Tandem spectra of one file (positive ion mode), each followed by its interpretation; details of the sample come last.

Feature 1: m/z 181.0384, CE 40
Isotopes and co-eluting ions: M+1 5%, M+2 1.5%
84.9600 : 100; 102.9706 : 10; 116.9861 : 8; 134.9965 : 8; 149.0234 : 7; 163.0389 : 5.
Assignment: Likely inorganic or metal-containing ion. Confidence 0.80. Eluted at 7.9 min.

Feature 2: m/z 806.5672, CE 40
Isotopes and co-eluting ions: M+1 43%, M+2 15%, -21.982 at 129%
67.0549 : 23 [C5H7+]; 69.0704 : 11 [C5H9+]; 81.0704 : 27 [C6H9+]; 86.0969 : 63 [C5H12N+]; 95.0860 : 24 [C7H11+]; 146.9818 : 100 [C2H5NaO4P+]; 300.9611 : 19; 623.5009 : 58; 747.4936 : 52 [C41H73NaO8P+]; 806.5677 : 64 [C44H82NNaO8P+ precursor].
Assignment: Ion C44H82NNaO8P+, likely [M+Na]+ of C44H82NO8P; structure open. Likely class: Glycerophospholipids. Confidence 0.82. Eluted at 7.9 min.

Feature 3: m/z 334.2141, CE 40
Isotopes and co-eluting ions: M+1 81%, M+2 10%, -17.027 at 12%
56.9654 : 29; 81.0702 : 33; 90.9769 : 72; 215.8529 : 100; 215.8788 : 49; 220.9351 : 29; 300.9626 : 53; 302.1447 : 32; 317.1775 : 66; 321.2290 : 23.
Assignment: Small ions: 81.0702 C6H9+. Eluted at 7.8 min.

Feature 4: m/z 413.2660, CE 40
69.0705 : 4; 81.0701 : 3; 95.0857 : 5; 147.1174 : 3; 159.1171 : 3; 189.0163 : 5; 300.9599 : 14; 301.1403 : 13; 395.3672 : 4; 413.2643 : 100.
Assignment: Small ions: 159.1171 C12H15+, 147.1174 C11H15+, 95.0857 C7H11+, 81.0701 C6H9+, 69.0705 C5H9+. The spectrum may be mixed. Eluted at 7.9 min.

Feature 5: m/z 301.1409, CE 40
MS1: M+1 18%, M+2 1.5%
165.0907 : 1 [C10H13O2+]; 245.0781 : 1 [C12H14NaO4+]; 301.1402 : 100 [C16H22NaO4+ precursor].
Assignment: Ion C16H22NaO4+, likely [M+Na]+ of C16H22O4; structure open. A better scan would help confirm this. Confidence 0.72. Eluted at 7.9 min.

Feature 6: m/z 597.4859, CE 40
67.0548 : 100 [C5H7+]; 79.0547 : 67 [C6H7+]; 81.0705 : 100 [C6H9+]; 91.0544 : 45 [C7H7+]; 93.0705 : 56 [C7H9+]; 95.0860 : 93 [C7H11+]; 107.0854 : 33 [C8H11+]; 109.1012 : 34 [C8H13+]; 121.1009 : 32 [C9H13+]; 203.0522 : 51.
Assignment: Tentative composition C39H65O4+. The spectrum may be mixed. Eluted at 7.9 min.

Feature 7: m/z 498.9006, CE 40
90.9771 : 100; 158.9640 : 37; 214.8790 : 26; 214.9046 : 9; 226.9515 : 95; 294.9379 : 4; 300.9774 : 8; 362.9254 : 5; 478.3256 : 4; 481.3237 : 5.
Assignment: Reads as salt cluster ion (C7H3O10F6Na6+). Confidence 0.96. The spectrum may be mixed. Eluted at 7.8 min.

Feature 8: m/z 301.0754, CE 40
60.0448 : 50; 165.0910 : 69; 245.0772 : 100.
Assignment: Tentative composition C18H15NaOP+. Another ion of the same compound would help confirm this. The spectrum may be mixed. Eluted at 7.9 min.

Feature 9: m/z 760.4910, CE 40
60.0815 : 4; 86.0969 : 20 [C5H12N+]; 125.0000 : 18; 184.0733 : 100.
Assignment: Tentative composition C41H72NNaO8P+. Likely class: Glycerophospholipids. A better scan would help confirm this. Confidence 0.85. The spectrum may be mixed. Eluted at 7.8 min.

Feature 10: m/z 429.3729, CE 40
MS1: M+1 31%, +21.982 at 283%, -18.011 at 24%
69.0704 : 7 [C5H9+]; 73.0475 : 12; 81.0704 : 16 [C6H9+]; 91.0582 : 11; 95.0857 : 13 [C7H11+]; 109.1011 : 8 [C8H13+]; 165.0908 : 10 [C10H13O2+]; 300.9750 : 11; 359.0274 : 15; 429.3725 : 100 [C29H49O2+ precursor].
Assignment: Ion C29H49O2+, likely [M+H]+ of C29H48O2; structure open. Confidence 0.89. Eluted at 7.9 min.
Chance of each structure for C29H48O2 [M+H]+: CCC(CCC(C)C1CCC2C3C(=O)C=C4CC(O)CCC4(C)C3CCC12C)C(C)C, p=0.28; CCC(CCC(C)C1CCC2C3C(C=O)=C4CC(O)CCC4(C)C3CCC12C)C(C)C, p=0.06; 1alpha-Hydroxyvitamin D5, C=C1C(=CC=C2CCCC3(C)C2CCC3C(C)CCC(CC)C(C)C)CC(O)CC1O, p=0.03; Stigmastane-3,6-dione, CCC(CCC(C)C1CCC2C3CC(=O)C4CC(=O)CCC4(C)C3CCC12C)C(C)C, p=0.03; none of these, p=0.60

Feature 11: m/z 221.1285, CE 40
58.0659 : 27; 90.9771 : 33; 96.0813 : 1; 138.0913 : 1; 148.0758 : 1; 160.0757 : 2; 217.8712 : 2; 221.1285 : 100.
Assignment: The ion is C12H17N2O2+. The spectrum may be mixed. Eluted at 7.9 min.

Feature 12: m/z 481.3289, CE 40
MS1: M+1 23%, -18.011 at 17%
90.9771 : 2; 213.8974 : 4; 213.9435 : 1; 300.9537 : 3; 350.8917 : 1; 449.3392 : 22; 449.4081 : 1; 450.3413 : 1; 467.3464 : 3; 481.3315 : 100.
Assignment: Tentative formulas, best first: C24H50O7P+ (23% of fragment height). Eluted at 7.9 min.

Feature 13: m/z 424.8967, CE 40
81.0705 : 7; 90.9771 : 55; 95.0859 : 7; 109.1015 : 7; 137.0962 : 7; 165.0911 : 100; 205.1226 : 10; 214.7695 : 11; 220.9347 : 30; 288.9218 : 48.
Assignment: Small ions: 109.1015 C8H13+, 95.0859 C7H11+, 81.0705 C6H9+. The spectrum may be mixed. Eluted at 7.9 min.

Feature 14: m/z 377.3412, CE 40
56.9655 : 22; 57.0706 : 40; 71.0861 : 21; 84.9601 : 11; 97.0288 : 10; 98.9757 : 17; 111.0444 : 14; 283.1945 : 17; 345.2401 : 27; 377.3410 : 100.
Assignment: Tentative composition C25H45O2+. A better scan would help confirm this. The spectrum may be mixed. Eluted at 7.8 min.

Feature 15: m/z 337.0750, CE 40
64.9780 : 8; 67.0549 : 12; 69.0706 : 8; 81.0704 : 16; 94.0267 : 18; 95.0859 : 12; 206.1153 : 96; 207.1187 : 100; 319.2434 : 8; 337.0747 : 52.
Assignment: Small ions: 95.0859 C7H11+, 81.0704 C6H9+, 69.0706 C5H9+, 67.0549 C5H7+. The spectrum may be mixed. Eluted at 7.9 min.

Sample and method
Sample origin: Triticum aestivum
Mass spectrometer: Thermo Q Exactive HF-X Orbitrap
Strain: Zhengmai 7698
Method: positive polarity, C18
Extract: 80% methanol
Material: grain
This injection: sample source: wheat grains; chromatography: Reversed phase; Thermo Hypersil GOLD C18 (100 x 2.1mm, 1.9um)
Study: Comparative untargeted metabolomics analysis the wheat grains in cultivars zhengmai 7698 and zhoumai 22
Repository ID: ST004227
